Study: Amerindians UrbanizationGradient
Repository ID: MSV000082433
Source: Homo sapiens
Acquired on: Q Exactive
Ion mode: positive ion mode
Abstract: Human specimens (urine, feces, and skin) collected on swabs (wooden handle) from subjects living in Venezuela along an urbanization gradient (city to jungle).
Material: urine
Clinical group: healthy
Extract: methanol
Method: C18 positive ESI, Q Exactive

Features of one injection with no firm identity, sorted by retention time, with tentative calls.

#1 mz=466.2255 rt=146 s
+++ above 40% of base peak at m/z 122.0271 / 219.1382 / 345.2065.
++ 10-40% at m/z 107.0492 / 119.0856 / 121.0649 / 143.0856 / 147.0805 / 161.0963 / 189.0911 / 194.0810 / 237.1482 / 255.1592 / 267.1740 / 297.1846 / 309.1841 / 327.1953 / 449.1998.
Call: Ion C24H36NO6S+, likely [M+H]+ of C24H35NO6S; structure open. Likely class: Steroids and steroid derivatives. Confidence 0.89.
Peak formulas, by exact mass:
  449.1998 = C24H33O6S+ (loss of NH3)
  345.2065 = C21H29O4+
  327.1953 = C21H27O3+
  309.1841 = C21H25O2+
  297.1846 = C20H25O2+
  267.1740 = C19H23O+
  255.1592 = C14H23O4+
  237.1482 = C14H21O3+
  219.1382 = C14H19O2+
  194.0810 = C10H12NO3+
  189.0911 = C12H13O2+
  161.0963 = C11H13O+
  147.0805 = C10H11O+
  143.0856 = C11H11+
  122.0271 = C3H8NO2S+
  121.0649 = C8H9O+
  119.0856 = C9H11+
  107.0492 = C7H7O+

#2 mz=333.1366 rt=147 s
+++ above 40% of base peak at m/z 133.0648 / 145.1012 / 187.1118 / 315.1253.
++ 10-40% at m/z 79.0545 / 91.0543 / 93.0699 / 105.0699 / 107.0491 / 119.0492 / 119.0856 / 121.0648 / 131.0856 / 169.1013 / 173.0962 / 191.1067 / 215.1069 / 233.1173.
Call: Losses from the precursor: H2O to 315.1253. Candidate ion formulas, none certain: C18H22ClN2O2+, score 0.69; C15H25O6S+, score 0.17; C17H22N2O3P+, score 0.14. Top candidate: [M+H]+ of C18H21ClN2O2. Under C18H22ClN2O2+: assigned ions: 315.1253 C18H20ClN2O+, 215.1069 C14H15O2+, 191.1067 C12H15O2+, 187.1118 C13H15O+, 173.0962 C12H13O+, 169.1013 C13H13+, 145.1012 C11H13+, 133.0648 C9H9O+, 131.0856 C10H11+, 121.0648 C8H9O+, 119.0856 C9H11+, 119.0492 C8H7O+, 107.0491 C7H7O+, 105.0699 C8H9+, 93.0699 C7H9+, 91.0543 C7H7+, 79.0545 C6H7+.

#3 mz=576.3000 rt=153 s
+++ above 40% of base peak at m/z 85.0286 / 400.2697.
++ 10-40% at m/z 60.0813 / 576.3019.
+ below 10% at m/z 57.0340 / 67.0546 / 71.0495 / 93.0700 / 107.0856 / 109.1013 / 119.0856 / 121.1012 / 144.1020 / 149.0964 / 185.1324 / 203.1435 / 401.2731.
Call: Ion C27H46NO12+, likely [M+H]+ of C27H45NO12; structure open. Confidence 0.86.
Peak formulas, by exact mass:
  576.3019 = precursor
  400.2697 = C21H38NO6+
  203.1435 = C14H19O+
  185.1324 = C14H17+
  149.0964 = C10H13O+
  144.1020 = C7H14NO2+
  121.1012 = C9H13+
  119.0856 = C9H11+
  109.1013 = C8H13+
  107.0856 = C8H11+
  93.0700 = C7H9+
  85.0286 = C4H5O2+
  71.0495 = C4H7O+
  67.0546 = C5H7+
  60.0813 = C3H10N+
  57.0340 = C3H5O+

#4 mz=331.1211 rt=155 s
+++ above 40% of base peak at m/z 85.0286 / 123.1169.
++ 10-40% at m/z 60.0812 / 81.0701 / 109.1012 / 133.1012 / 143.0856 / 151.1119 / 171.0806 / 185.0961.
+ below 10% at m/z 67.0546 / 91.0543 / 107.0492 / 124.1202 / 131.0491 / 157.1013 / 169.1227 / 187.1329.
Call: Ion formula probably C15H23O6S+. Another ion of the same compound would help confirm this. Confidence 0.63.
Peak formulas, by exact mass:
  187.1329 = C10H19O3+
  185.0961 = C13H13O+
  171.0806 = C12H11O+
  169.1227 = C10H17O2+
  157.1013 = C12H13+
  151.1119 = C10H15O+
  143.0856 = C11H11+
  133.1012 = C10H13+
  131.0491 = C9H7O+
  123.1169 = C9H15+
  109.1012 = C8H13+
  107.0492 = C7H7O+
  91.0543 = C7H7+
  85.0286 = C4H5O2+
  81.0701 = C6H9+
  67.0546 = C5H7+

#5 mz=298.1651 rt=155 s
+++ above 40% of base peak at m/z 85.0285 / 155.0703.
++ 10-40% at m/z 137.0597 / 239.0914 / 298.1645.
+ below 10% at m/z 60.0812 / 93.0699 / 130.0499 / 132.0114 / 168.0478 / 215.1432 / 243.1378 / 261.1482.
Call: Ion formula probably C15H24NO5+. This scan alone may not settle the call. Confidence 0.72.
Peak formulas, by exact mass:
  298.1645 = precursor
  239.0914 = C12H15O5+ (loss of C3H9N)
  155.0703 = C8H11O3+
  137.0597 = C8H9O2+
  130.0499 = C5H8NO3+
  93.0699 = C7H9+
  85.0285 = C4H5O2+
  60.0812 = C3H10N+

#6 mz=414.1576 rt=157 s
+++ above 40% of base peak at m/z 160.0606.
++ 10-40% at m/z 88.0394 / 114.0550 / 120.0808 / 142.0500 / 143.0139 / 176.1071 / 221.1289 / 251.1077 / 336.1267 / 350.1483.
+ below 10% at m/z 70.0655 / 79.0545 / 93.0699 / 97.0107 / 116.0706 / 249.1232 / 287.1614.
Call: By mass alone: 142.0500 C6H8NO3+, 120.0808 C8H10N+, 116.0706 C5H10NO2+, 114.0550 C5H8NO2+, 93.0699 C7H9+, 88.0394 C3H6NO2+, 79.0545 C6H7+, 70.0655 C4H8N+.

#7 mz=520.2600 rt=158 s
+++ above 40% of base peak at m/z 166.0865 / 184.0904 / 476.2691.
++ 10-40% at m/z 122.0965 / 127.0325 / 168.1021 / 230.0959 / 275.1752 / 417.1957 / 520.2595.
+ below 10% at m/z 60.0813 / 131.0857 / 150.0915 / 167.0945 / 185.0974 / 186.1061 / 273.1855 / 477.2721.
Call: Losses from the precursor: CO2 to 476.2691. By mass alone: 150.0915 C9H12NO+, 131.0857 C10H11+, 122.0965 C8H12N+, 60.0813 C3H10N+.

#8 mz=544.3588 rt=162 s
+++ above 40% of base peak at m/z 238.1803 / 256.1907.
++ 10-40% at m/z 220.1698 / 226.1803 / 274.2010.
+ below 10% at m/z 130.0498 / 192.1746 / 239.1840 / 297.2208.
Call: By mass alone: 130.0498 C5H8NO3+. Candidate ion formulas, none certain: C27H50N3O8+, score 0.32.
